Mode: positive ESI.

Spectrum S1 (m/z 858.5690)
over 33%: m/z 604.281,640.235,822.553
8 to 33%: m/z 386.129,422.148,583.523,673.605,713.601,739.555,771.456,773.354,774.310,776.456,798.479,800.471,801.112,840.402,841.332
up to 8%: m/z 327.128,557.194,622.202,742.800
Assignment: Ion formula probably C49H80NO11+. Some main peaks are unassigned, so the spectrum may be mixed. Retention time: 14.1 min.

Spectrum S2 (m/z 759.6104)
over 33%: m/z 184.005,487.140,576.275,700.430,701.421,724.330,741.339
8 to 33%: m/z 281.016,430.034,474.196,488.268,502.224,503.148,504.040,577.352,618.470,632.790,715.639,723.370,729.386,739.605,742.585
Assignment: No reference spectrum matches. No confident formula. Precursor loses NH3 to 742.585, HF to 739.605. Retention time: 16.0 min.

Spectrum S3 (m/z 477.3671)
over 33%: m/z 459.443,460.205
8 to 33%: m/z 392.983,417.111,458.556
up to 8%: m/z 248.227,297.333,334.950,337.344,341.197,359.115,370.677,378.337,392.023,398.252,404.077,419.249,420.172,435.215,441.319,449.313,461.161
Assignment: Ion formula probably C28H49N2O4+. This scan alone may not settle the call. Some main peaks are unassigned, so the spectrum may be mixed. Retention time: 12.7 min.

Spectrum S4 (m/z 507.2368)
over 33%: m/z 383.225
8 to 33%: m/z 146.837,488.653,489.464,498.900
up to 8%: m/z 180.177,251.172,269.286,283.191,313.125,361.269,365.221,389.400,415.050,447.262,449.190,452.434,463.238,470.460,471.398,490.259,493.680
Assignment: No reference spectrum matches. No confident formula. Retention time: 6.5 min.

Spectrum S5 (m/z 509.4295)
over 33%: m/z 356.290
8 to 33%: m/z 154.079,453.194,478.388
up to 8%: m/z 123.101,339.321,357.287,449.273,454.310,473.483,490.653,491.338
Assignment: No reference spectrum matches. Ranked ion formulas (unconfirmed): C30H57N2O4+ 0.11. Precursor loses CH5N to 478.388. Retention time: 5.5 min.

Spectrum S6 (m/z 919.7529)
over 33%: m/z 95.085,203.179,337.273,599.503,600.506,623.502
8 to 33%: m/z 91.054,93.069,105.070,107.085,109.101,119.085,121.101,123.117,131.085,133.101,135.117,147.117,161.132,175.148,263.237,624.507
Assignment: Ion formula probably C59H100NO6+. Retention time: 26.4 min.

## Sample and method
Organism: Homo sapiens
Instrument: LTQ Velos ETD
Study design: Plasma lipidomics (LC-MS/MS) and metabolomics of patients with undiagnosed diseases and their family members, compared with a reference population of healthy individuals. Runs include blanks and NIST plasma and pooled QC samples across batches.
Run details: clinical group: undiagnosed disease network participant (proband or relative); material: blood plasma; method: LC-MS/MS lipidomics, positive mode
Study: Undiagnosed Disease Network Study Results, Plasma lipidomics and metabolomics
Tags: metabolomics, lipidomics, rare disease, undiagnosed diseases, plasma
